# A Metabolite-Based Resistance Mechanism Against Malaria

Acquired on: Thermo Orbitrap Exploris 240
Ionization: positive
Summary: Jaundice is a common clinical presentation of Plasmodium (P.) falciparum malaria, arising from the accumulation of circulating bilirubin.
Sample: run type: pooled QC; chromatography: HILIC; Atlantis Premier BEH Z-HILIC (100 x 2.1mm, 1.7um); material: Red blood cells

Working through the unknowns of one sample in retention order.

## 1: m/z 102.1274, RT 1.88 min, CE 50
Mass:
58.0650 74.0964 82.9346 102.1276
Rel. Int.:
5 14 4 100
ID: Likely formula C6H15N ([M+H]+, ion C6H16N+). Estimated probability 0.83.
Chance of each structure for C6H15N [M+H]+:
- Triethylamine, CCN(CC)CC, p=0.46
- hexylamine, CCCCCCN, p=0.18
- other, p=0.36
Peak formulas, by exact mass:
- 102.1276: C6H16N+ (precursor)
- 74.0964: C4H12N+
- 58.0650: C3H8N+

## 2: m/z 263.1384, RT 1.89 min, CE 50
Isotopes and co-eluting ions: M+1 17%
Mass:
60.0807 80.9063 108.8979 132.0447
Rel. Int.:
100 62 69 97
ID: Best ion formula, uncertain: C14H19N2O3+. A better scan would help confirm this. Estimated probability 0.70.
Peak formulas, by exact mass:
- 132.0447: C8H6NO+
- 60.0807: C3H10N+

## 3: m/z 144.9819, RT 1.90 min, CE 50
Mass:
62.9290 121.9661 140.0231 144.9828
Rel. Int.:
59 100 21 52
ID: Likely inorganic or metal-containing ion. A better scan would help confirm this. Estimated probability 0.78.

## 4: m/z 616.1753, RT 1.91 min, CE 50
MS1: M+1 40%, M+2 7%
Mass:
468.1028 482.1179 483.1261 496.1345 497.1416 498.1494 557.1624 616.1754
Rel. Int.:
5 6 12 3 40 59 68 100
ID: Tentative formulas, best first: C24H36NNaO14P+ 0.34.

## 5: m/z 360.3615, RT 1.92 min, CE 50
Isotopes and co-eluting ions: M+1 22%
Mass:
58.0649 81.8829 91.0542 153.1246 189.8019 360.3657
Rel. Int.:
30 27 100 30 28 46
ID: [M]+ of C25H46N; probably Cetalkonium, CCCCCCCCCCCCCCCC[N+](C)(C)Cc1ccccc1 or a near isomer. Likely class: Benzene and substituted derivatives. Estimated probability 0.82.
Chance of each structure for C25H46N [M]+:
- Cetalkonium, CCCCCCCCCCCCCCCC[N+](C)(C)Cc1ccccc1, p=0.49
- other, p=0.51
Peak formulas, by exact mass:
- 360.3657: C25H46N+ (precursor)
- 91.0542: C7H7+
- 58.0649: C3H8N+

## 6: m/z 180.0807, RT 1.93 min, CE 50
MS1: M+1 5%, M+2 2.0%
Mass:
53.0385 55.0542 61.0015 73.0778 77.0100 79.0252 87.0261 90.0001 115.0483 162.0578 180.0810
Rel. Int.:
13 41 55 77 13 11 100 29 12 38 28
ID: Fragments with one fitting formula: 55.0542 C4H7+.

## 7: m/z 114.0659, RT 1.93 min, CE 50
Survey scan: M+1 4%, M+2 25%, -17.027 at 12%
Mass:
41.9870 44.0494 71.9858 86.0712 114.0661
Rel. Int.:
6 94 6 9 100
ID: Likely formula C4H7N3O ([M+H]+, ion C4H8N3O+). Estimated probability 0.86.
Chance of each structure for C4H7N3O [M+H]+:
- Creatinine, CN1CC(=O)NC1=N, p=0.30
- other, p=0.70
Peak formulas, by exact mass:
- 114.0661: C4H8N3O+ (precursor)
- 86.0712: C3H8N3+
- 44.0494: C2H6N+

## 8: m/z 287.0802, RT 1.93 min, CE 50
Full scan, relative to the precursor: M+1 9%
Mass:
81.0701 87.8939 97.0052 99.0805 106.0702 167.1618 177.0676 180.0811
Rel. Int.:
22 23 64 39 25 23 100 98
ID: Best ion formula, uncertain: C9H21O6P2+. Estimated probability 0.70.
Chance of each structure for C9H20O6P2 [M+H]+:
- CCC1(COP(C)(=O)OC)COP(C)(=O)OC1, p=0.37
- other, p=0.63
Peak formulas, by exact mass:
- 177.0676: C7H14O3P+
- 99.0805: C6H11O+
- 97.0052: CH6O3P+
- 81.0701: C6H9+

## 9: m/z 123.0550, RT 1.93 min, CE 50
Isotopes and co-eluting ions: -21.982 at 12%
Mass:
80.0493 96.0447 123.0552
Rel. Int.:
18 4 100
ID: [M+H]+ of C6H6N2O; a weak lead is Nicotinamide, NC(=O)c1cccnc1 or something close to it. Estimated probability 0.62.
Chance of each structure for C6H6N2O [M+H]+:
- Nicotinamide, NC(=O)c1cccnc1, p=0.47
- Isonicotinamide, NC(=O)c1ccncc1, p=0.08
- other, p=0.45
Peak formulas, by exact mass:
- 123.0552: C6H7N2O+ (precursor)
- 96.0447: C5H6NO+
- 80.0493: C5H6N+

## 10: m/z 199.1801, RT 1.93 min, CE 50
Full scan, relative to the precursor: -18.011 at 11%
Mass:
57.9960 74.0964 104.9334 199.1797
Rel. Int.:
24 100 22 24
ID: Likely formula C11H22N2O ([M+H]+, ion C11H23N2O+). Estimated probability 0.79.
Peak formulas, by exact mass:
- 199.1797: C11H23N2O+ (precursor)
- 74.0964: C4H12N+

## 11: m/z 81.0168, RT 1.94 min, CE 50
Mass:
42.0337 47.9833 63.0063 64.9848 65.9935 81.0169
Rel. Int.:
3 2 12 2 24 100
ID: Mass differences fit H2O to 63.0063. Fragments with one fitting formula: 42.0337 C2H4N+.

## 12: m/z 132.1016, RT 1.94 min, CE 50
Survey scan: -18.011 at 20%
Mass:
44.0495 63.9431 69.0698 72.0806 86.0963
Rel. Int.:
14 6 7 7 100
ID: [M+H]+ of C6H13NO2; a weak lead is Leucine, CC(C)CC(N)C(=O)O or something close to it. Likely class: Carboxylic acids and derivatives. Estimated probability 0.54.
Chance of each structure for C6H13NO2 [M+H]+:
- Leucine, CC(C)CC(N)C(=O)O, p=0.54
- Isoleucine, CCC(C)C(N)C(=O)O, p=0.09
- other, p=0.37
Peak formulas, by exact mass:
- 86.0963: C5H12N+
- 72.0806: C4H10N+
- 69.0698: C5H9+
- 44.0495: C2H6N+

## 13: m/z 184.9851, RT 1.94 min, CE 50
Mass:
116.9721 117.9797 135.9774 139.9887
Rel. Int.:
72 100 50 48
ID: Likely inorganic or metal-containing ion. Estimated probability 0.65.

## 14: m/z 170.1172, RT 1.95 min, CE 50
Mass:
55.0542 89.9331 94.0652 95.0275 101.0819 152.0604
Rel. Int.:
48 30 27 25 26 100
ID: Best ion formula, uncertain: C9H16NO2+. Much of the strong signal is not assigned to this ion. The spectrum may be mixed.

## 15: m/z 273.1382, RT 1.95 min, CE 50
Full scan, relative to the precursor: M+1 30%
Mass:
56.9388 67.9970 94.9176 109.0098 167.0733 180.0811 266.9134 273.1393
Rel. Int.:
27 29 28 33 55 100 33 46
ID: Ion formula C19H17N2+; adduct and structure open. A better scan would help confirm this. Estimated probability 0.97.
Chance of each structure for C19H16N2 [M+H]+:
- 9-(2-pyridin-2-ylethyl)carbazole, c1ccc(CCn2c3ccccc3c3ccccc32)nc1, p=0.07
- 9-(2-pyridin-4-ylethyl)carbazole, c1ccc2c(c1)c1ccccc1n2CCc1ccncc1, p=0.05
- other, p=0.88
Peak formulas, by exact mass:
- 273.1393: C19H17N2+ (precursor)
- 180.0811: C13H10N+
- 167.0733: C12H9N+•

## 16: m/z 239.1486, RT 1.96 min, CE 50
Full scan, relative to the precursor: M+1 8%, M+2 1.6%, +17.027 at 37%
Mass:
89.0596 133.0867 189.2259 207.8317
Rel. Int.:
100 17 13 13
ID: [M+H]+ of C10H22O6; best candidate, uncertain: pentaethylene glycol, OCCOCCOCCOCCOCCO. Estimated probability 0.52.
Chance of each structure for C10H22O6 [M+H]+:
- pentaethylene glycol, OCCOCCOCCOCCOCCO, p=0.52
- other, p=0.48
Peak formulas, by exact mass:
- 133.0867: C6H13O3+
- 89.0596: C4H9O2+

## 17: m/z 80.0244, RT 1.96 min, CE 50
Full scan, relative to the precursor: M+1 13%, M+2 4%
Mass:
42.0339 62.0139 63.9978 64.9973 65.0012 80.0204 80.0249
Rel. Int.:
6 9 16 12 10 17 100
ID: Ion formula C2H7OS+; adduct and structure open. The selected precursor is its M+1 isotope peak.

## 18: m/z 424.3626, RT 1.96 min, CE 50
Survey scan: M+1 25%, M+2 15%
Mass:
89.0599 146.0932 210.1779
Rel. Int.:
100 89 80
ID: [M+NH4]+ of C22H46O6; probably Laureth-5, CCCCCCCCCCCCOCCOCCOCCOCCOCCO or a near isomer. A better scan would help confirm this. Estimated probability 0.77.
Chance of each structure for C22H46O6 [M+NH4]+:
- Laureth-5, CCCCCCCCCCCCOCCOCCOCCOCCOCCO, p=0.21
- other, p=0.79

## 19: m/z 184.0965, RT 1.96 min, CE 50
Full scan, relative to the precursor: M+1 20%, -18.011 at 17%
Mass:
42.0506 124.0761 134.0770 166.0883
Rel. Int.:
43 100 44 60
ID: Ion formula C9H14NO3+; adduct and structure open.

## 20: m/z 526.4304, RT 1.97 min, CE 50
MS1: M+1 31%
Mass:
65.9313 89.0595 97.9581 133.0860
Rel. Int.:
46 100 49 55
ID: Best ion formula, uncertain: C27H60NO8+. A better scan would help confirm this. Estimated probability 0.69.

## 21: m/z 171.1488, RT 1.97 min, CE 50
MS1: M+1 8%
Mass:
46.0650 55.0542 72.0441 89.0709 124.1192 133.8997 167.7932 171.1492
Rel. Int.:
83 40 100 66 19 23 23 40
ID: Likely 3-Cyclohexyl-1,1-dimethylurea, CN(C)C(=O)NC1CCCCC1 (C9H18N2O, [M+H]+). Likely class: Organic carbonic acids and derivatives. Estimated probability 0.90.
Chance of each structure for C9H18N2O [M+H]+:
- 3-Cyclohexyl-1,1-dimethylurea, CN(C)C(=O)NC1CCCCC1, p=0.90
- other, p=0.10
Peak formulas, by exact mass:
- 171.1492: C9H19N2O+ (precursor)
- 89.0709: C3H9N2O+
- 72.0441: C3H6NO+
- 55.0542: C4H7+
- 46.0650: C2H8N+

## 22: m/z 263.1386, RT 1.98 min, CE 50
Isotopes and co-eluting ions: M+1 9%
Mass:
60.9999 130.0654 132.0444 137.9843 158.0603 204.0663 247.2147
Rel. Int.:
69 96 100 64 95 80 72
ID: Best ion formula, uncertain: C14H19N2O3+. Estimated probability 0.78.
Chance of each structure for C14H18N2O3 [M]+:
- C[N+](C)(C)C(Cc1c[nH]c2ccc(O)cc12)C(=O)[O-], p=0.13
- other, p=0.87
Peak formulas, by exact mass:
- 204.0663: C11H10NO3+
- 158.0603: C10H8NO+
- 132.0444: C8H6NO+
- 130.0654: C9H8N+
